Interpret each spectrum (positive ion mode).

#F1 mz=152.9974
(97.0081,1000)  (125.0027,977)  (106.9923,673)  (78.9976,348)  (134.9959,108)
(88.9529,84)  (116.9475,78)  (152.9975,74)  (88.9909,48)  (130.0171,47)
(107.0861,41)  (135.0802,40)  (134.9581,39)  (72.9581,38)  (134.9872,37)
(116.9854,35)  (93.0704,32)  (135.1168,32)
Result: Likely metal adduct ion. This scan alone may not settle the call. RT = 2.2 min

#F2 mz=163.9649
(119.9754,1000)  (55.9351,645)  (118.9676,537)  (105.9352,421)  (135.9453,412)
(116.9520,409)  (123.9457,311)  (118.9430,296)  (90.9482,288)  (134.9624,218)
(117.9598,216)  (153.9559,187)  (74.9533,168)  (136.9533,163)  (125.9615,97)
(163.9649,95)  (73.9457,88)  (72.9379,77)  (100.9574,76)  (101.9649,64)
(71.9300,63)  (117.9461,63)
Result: Likely inorganic or metal-containing ion. RT = 2.2 min

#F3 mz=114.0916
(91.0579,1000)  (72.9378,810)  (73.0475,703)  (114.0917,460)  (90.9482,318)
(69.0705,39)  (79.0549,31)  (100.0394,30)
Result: Tentative composition C6H12NO+. This spectrum alone may not be enough to confirm it. Some main peaks are unassigned, so the spectrum may be mixed. RT = 2.2 min

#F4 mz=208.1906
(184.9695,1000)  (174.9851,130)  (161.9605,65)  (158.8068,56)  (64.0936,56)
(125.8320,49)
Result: Likely inorganic or metal-containing ion. This scan alone may not settle the call. RT = 2.2 min

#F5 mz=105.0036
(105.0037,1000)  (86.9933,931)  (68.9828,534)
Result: Likely magnesium adduct ion: MgCH5O4+. This scan alone may not settle the call. RT = 2.2 min

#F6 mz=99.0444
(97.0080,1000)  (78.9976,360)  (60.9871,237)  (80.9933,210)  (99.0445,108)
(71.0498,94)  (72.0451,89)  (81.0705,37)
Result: By mass alone: 71.0498 C4H7O+. RT = 2.2 min

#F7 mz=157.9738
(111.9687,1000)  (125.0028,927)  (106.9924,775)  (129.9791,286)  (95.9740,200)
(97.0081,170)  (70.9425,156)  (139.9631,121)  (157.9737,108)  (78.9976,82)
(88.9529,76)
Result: Mass differences fit H2O to 139.9631, CO to 129.9791, CH2O2 to 111.9687. RT = 2.2 min

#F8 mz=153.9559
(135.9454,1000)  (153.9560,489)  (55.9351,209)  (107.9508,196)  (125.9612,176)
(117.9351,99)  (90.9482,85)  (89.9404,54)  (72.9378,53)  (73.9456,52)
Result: Likely inorganic or metal-containing ion. RT = 2.2 min

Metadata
Acquired on: Q Exactive
Sample: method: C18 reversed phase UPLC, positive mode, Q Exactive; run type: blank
Title: Massive Cotton pos gutcontent faeces
